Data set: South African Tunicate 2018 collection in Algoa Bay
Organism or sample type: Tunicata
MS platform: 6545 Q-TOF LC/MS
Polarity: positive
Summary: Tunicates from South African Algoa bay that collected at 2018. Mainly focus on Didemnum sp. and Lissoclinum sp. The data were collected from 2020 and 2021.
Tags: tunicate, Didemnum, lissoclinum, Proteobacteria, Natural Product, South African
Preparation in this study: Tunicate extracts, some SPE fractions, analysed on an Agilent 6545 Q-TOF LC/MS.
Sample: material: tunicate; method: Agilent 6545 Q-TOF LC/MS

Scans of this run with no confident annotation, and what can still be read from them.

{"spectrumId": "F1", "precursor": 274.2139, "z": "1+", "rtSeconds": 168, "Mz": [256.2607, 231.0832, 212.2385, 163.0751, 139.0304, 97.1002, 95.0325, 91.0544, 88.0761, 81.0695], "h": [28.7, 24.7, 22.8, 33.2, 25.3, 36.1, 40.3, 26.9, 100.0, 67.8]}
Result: Small ions: 97.1002 C7H13+, 88.0761 C4H10NO+, 81.0695 C6H9+.

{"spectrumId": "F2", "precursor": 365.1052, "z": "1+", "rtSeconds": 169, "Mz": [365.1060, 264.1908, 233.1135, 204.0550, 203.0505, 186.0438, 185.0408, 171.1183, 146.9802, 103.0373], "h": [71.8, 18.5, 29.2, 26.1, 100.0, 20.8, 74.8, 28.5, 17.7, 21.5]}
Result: Ion formula C12H22NaO11+; adduct and structure open. Much of the strong signal is not assigned to this ion.

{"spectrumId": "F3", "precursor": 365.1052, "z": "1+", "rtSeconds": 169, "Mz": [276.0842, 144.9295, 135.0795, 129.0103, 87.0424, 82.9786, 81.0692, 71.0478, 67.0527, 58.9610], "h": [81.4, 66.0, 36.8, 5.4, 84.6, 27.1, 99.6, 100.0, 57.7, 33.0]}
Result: Ion formula C12H22NaO11+; adduct and structure open. This scan alone may not settle the call.

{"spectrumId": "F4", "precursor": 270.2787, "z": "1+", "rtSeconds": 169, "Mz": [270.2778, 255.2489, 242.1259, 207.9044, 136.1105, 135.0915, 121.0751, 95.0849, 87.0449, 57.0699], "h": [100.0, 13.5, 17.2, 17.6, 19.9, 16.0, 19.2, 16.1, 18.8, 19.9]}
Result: Ion formula probably C17H36NO+. This scan alone may not settle the call. Much of the strong signal is not assigned to this ion.

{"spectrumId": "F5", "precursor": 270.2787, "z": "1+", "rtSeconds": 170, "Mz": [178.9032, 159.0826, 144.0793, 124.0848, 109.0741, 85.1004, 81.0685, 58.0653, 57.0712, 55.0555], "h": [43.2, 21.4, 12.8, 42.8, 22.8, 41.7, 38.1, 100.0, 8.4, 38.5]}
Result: Ion formula probably C17H36NO+.

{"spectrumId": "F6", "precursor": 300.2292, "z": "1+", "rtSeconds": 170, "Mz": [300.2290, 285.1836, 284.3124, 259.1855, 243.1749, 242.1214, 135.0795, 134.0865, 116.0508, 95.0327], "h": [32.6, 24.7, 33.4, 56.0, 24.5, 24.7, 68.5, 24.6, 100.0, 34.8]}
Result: No annotation.

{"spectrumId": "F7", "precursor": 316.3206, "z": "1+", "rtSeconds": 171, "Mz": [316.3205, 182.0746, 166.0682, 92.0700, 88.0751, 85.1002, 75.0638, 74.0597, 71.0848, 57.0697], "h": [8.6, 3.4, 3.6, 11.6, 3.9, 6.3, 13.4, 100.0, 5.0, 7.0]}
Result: Ion formula probably C19H42NO2+. This scan alone may not settle the call. (p = 0.88).
Annotated peaks: 57.0697 C4H9+; 71.0848 C5H11+; 85.1002 C6H13+; 316.3205 C19H42NO2+ precursor

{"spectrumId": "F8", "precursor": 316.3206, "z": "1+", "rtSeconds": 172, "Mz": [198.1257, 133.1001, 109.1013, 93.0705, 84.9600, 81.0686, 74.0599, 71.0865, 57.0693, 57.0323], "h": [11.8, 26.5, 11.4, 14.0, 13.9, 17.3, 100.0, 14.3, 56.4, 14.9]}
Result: Ion formula probably C19H42NO2+. (p = 0.68).
Annotated peaks: 57.0693 C4H9+; 74.0599 C3H8NO+; 93.0705 C7H9+; 109.1013 C8H13+
Structure candidates for C19H41NO2 [M+H]+, most likely first: 1-O-hexadecyl-2-amino-glycerol, CCCCCCCCCCCCCCCCOCC(N)CO, p=11%; not listed, p=89%

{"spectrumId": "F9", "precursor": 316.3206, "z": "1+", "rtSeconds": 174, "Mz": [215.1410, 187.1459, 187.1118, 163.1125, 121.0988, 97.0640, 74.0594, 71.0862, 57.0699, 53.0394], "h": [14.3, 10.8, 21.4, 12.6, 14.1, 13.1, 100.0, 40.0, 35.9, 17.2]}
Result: Ion formula probably C19H42NO2+. (p = 0.71).
Annotated peaks: 53.0394 C4H5+; 57.0699 C4H9+; 71.0862 C5H11+; 74.0594 C3H8NO+; 97.0640 C6H9O+
Structure candidates for C19H38O2 [M+NH4]+, most likely first: FA 19:0, CCCCCCCCCCCCCCCCCCC(=O)O, p=30%; Methyl stearate, CCCCCCCCCCCCCCCCCC(=O)OC, p=6%; not listed, p=64%

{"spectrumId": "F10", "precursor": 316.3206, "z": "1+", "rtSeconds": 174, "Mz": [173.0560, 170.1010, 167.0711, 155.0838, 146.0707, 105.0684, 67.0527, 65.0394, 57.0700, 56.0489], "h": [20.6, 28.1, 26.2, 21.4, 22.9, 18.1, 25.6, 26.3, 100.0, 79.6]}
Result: Ion formula probably C19H42NO2+. (p = 0.61).
Annotated peaks: 56.0489 C3H6N+; 57.0700 C4H9+; 65.0394 C5H5+
Structure candidates, most likely first: dodecyl heptanoate, CCCCCCCCCCCCOC(=O)CCCCCC as [M+NH4]+, p=11%; 1-O-hexadecyl-2-amino-glycerol, CCCCCCCCCCCCCCCCOCC(N)CO as [M+H]+, p=4%; not listed, p=85%

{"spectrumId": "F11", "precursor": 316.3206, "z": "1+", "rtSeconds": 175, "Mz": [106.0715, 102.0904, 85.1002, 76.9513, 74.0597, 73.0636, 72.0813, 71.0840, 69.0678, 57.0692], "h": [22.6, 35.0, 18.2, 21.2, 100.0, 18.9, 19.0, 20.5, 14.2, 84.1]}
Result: Ion C19H42NO2+, likely [M+H]+ of C19H41NO2; structure open. (p = 0.79).
Annotated peaks: 57.0692 C4H9+; 72.0813 C4H10N+; 74.0597 C3H8NO+; 85.1002 C6H13+; 102.0904 C5H12NO+
Structure candidates, most likely first: Methyl stearate, CCCCCCCCCCCCCCCCCC(=O)OC as [M+NH4]+, p=17%; FA 19:0, CCCCCCCCCCCCCCCCCCC(=O)O as [M+NH4]+, p=11%; 1-O-hexadecyl-2-amino-glycerol, CCCCCCCCCCCCCCCCOCC(N)CO as [M+H]+, p=4%; not listed, p=68%

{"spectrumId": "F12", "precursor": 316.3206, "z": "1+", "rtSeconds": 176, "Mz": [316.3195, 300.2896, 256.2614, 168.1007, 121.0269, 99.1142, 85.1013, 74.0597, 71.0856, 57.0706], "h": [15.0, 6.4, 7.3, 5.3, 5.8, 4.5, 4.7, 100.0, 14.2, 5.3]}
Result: Ion formula probably C19H42NO2+. This scan alone may not settle the call. (p = 0.83).
Annotated peaks: 57.0706 C4H9+; 71.0856 C5H11+; 74.0597 C3H8NO+; 85.1013 C6H13+; 300.2896 C18H38NO2+ loss of CH4; 316.3195 C19H42NO2+ precursor
Structure candidates, most likely first: FA 19:0, CCCCCCCCCCCCCCCCCCC(=O)O as [M+NH4]+, p=17%; Methyl stearate, CCCCCCCCCCCCCCCCCC(=O)OC as [M+NH4]+, p=6%; 1-O-hexadecyl-2-amino-glycerol, CCCCCCCCCCCCCCCCOCC(N)CO as [M+H]+, p=5%; not listed, p=72%

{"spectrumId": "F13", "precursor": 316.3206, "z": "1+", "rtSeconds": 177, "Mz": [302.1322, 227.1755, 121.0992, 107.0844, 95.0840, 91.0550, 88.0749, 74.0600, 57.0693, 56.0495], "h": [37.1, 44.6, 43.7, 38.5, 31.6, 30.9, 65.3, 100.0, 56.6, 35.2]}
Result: Ion formula probably C19H42NO2+.

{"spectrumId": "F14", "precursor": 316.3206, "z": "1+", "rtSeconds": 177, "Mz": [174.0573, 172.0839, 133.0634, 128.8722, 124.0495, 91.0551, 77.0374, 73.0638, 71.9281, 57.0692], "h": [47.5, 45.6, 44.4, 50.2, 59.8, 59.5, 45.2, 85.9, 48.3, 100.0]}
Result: Ion formula C19H42NO2+; adduct and structure open.

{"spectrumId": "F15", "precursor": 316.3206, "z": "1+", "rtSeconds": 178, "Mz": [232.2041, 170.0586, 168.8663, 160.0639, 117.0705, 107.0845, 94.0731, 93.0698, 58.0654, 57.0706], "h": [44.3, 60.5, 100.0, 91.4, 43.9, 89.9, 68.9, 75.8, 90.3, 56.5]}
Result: Ion formula probably C19H42NO2+. Much of the strong signal is not assigned to this ion.

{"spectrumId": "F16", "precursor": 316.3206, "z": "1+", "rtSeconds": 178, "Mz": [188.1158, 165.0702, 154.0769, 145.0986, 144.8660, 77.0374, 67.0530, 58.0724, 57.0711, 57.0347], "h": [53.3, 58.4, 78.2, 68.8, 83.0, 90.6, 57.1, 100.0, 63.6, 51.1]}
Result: Ion formula C19H42NO2+; adduct and structure open. This scan alone may not settle the call.

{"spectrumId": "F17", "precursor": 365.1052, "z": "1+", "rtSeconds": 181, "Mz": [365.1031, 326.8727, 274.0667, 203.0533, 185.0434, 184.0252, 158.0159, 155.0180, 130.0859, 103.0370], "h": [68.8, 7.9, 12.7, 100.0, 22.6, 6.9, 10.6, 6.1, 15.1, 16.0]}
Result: Ion C12H22NaO11+, likely [M+Na]+ of C12H22O11; structure open. (p = 0.81).
Annotated peaks: 155.0180 C3H7O7+; 185.0434 C8H9O5+ loss of C4H13NaO6; 203.0533 C6H12NaO6+ loss of C6H10O5; 365.1031 C12H22NaO11+ precursor

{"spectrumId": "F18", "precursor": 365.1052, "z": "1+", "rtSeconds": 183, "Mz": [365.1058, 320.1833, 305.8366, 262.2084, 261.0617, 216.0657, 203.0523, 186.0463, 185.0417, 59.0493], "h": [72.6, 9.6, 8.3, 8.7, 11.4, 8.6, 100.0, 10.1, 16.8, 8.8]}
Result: Ion C12H22NaO11+, likely [M+Na]+ of C12H22O11; structure open. (p = 0.73).
Annotated peaks: 59.0493 C3H7O+; 185.0417 C6H10NaO5+ loss of C6H12O6; 203.0523 C6H12NaO6+ loss of C6H10O5; 261.0617 C10H13O8+ loss of C2H9NaO3; 365.1058 C12H22NaO11+ precursor

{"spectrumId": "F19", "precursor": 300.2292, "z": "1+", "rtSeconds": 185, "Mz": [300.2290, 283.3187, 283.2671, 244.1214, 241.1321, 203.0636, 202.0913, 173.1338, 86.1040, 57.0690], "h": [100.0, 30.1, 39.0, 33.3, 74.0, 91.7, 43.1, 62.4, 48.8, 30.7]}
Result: Small ions: 57.0690 C4H9+.

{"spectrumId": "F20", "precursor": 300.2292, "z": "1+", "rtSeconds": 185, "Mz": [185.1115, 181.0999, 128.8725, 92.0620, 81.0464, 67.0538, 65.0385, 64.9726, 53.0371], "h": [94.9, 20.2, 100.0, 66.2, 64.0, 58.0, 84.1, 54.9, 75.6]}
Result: Small ions: 67.0538 C5H7+, 65.0385 C5H5+.

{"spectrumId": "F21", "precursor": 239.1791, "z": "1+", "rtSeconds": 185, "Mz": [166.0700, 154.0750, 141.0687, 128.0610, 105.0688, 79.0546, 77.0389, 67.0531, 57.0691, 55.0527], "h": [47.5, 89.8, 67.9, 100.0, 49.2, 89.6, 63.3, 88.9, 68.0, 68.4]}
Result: Ion formula probably C18H23+. This scan alone may not settle the call.

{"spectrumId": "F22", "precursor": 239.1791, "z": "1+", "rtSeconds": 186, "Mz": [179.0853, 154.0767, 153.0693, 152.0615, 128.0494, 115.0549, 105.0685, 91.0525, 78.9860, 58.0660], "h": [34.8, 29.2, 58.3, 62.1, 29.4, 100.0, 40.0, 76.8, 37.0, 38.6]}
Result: Ion formula probably C18H23+.

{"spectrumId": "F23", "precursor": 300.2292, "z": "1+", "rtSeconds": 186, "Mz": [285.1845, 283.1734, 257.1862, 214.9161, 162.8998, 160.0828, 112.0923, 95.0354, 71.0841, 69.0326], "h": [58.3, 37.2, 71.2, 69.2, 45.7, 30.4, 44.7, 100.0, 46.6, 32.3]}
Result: No annotation.

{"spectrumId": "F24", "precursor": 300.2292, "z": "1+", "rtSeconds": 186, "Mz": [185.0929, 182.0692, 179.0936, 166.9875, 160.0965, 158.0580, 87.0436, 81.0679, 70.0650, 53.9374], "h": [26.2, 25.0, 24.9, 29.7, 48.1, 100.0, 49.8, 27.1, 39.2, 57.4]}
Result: Small ions: 87.0436 C4H7O2+, 70.0650 C4H8N+.

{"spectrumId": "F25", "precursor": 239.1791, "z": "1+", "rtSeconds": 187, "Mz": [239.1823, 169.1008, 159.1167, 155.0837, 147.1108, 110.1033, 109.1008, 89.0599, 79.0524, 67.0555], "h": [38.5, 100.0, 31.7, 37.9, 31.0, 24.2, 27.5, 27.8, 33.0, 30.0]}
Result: Ion formula probably C18H23+.

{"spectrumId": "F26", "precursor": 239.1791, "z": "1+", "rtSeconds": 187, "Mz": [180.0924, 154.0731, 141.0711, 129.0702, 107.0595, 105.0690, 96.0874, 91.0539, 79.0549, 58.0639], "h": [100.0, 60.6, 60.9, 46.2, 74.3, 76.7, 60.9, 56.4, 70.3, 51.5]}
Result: Ion formula probably C18H23+. Much of the strong signal is not assigned to this ion.

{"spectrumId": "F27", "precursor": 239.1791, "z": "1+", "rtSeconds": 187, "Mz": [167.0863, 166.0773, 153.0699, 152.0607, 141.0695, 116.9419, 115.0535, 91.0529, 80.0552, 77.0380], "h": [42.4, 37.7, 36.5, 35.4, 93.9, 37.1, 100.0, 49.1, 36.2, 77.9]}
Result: Ion formula probably C18H23+. (p = 0.81).
Annotated peaks: 77.0380 C6H5+ loss of C12H18; 115.0535 C9H7+ loss of C9H16; 141.0695 C11H9+ loss of C7H14; 153.0699 C12H9+ loss of C6H14; 167.0863 C13H11+ loss of C5H12

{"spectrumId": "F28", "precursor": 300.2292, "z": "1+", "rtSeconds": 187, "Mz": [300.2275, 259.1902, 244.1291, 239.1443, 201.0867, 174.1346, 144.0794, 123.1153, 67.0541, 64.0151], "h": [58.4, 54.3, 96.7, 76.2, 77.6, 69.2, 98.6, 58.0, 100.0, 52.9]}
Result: Small ions: 67.0541 C5H7+.

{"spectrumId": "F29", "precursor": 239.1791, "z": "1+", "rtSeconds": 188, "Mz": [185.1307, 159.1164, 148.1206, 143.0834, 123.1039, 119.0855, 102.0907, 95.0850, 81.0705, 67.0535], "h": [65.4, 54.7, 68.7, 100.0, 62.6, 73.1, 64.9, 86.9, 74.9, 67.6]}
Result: Ion formula probably C18H23+.

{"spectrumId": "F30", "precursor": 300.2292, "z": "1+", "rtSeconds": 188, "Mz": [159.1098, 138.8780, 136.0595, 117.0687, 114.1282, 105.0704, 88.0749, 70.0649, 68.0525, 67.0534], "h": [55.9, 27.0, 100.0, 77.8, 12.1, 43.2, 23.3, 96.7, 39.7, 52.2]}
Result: Small ions: 114.1282 C7H16N+, 105.0704 C8H9+, 88.0749 C4H10NO+, 70.0649 C4H8N+, 67.0534 C5H7+.
